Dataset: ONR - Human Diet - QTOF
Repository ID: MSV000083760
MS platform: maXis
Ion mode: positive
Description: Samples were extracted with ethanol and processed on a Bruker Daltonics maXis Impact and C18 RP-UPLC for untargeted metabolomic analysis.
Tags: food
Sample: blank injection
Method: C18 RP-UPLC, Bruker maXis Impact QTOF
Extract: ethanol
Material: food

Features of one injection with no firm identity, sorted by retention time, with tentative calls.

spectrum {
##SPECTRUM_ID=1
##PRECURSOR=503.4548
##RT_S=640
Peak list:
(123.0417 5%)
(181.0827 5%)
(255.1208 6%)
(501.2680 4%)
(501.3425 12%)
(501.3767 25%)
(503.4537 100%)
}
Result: Composition C30H60N2NaO2+; not identified further. This ion alone may not settle the call.

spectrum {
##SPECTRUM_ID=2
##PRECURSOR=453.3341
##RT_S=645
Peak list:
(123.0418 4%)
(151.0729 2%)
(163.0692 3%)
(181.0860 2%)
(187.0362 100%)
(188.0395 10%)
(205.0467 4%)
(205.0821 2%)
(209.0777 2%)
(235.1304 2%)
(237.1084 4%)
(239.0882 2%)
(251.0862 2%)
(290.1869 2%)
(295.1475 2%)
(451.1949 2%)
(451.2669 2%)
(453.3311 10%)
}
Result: Best ion formula, uncertain: C28H46NaO3+.
Assigned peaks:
187.0362 = C9H8NaO3+
453.3311 = C28H46NaO3+ precursor
Possible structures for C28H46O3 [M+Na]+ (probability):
Cc1c(O)cc2c(c1C=O)OC(C)(CCCC(C)CCCC(C)CCCC(C)C)CC2 11%
Cc1cc(O)c(C=O)c2c1OC(C)(CCCC(C)CCCC(C)CCCC(C)C)CC2 10%
CC(=O)c1c(O)ccc2c1OC(C)(CCCC(C)CCCC(C)CCCC(C)C)CC2 6%
CC(=O)c1cc2c(cc1O)OC(C)(CCCC(C)CCCC(C)CCCC(C)C)CC2 4%
something else 69%

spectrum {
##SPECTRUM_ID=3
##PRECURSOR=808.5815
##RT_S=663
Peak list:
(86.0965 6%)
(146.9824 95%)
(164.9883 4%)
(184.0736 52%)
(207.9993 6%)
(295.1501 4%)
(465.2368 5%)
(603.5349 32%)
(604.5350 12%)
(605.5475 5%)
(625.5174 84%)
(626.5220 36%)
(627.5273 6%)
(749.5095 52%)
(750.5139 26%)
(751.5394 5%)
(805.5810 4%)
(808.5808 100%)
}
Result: Composition C44H84NNaO8P+; not identified further. Likely class: Glycerophospholipids.
Assigned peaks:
86.0965 = C5H12N+
146.9824 = C2H5NaO4P+
465.2368 = C23H39NaO6P+
605.5475 = C37H74NaO4+
749.5095 = C41H75NaO8P+ (C3H9N lost)
808.5808 = C44H84NNaO8P+ precursor

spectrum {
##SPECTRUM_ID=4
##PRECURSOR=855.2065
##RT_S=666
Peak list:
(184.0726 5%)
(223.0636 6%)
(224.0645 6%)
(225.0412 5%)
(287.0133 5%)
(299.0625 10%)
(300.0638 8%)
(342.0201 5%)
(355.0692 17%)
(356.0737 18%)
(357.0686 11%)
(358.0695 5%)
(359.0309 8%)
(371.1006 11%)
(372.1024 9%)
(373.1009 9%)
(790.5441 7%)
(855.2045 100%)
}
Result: Reads as siloxane background ion.

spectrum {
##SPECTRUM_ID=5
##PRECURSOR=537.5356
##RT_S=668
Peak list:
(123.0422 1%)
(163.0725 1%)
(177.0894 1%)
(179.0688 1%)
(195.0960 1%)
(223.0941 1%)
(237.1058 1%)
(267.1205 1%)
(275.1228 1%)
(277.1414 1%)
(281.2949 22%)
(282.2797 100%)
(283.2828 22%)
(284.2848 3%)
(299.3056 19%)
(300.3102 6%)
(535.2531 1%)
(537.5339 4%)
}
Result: [M+H]+ of C34H68N2O2; a weak lead is N-[2-(hexadecanoylamino)ethyl]hexadecanamide, CCCCCCCCCCCCCCCC(=O)NCCNC(=O)CCCCCCCCCCCCCCC or something close to it. This scan alone may not settle the call.
Assigned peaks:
281.2949 = C18H37N2+
282.2797 = C18H36NO+
299.3056 = C18H39N2O+
537.5339 = C34H69N2O2+ precursor
Possible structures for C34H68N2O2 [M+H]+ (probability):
N-[2-(hexadecanoylamino)ethyl]hexadecanamide, CCCCCCCCCCCCCCCC(=O)NCCNC(=O)CCCCCCCCCCCCCCC 56%
something else 44%

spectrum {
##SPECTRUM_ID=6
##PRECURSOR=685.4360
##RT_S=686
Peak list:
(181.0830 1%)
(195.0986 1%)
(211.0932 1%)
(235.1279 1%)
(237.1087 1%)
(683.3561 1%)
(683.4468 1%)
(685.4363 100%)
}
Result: Best ion formula, uncertain: C42H63NaO4P+. This ion alone may not settle the call.

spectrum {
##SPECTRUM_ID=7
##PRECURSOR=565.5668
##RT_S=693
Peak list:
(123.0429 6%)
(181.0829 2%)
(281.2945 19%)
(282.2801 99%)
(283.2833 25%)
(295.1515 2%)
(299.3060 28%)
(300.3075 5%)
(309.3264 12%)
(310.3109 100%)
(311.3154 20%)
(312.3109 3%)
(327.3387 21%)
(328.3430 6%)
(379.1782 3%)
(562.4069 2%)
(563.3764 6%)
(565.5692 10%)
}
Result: [M+H]+ of C36H72N2O2; a weak lead is N-[2-(hexadecanoylamino)ethyl]octadecanamide, CCCCCCCCCCCCCCCCCC(=O)NCCNC(=O)CCCCCCCCCCCCCCC or something close to it. Likely class: Fatty Acyls.
Assigned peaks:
281.2945 = C18H37N2+
282.2801 = C18H36NO+
299.3060 = C18H39N2O+
309.3264 = C20H41N2+
310.3109 = C20H40NO+
565.5692 = C36H73N2O2+ precursor
Possible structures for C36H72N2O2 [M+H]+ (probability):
N-[2-(hexadecanoylamino)ethyl]octadecanamide, CCCCCCCCCCCCCCCCCC(=O)NCCNC(=O)CCCCCCCCCCCCCCC 48%
something else 52%

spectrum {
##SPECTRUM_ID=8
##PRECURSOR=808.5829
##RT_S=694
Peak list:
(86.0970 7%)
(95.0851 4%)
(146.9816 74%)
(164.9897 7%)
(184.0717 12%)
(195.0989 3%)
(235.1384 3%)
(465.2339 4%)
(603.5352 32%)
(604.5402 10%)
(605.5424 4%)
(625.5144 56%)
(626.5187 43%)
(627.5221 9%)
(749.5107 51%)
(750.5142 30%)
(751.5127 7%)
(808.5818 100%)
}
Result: Ion C44H84NNaO8P+, likely [M+Na]+ of C44H84NO8P; structure open. Likely class: Glycerophospholipids.
Assigned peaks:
86.0970 = C5H12N+
95.0851 = C7H11+
146.9816 = C2H5NaO4P+
195.0989 = C9H16NaO3+
749.5107 = C41H75NaO8P+ (C3H9N lost)
750.5142 = C41H76NaO8P+•
808.5818 = C44H84NNaO8P+ precursor
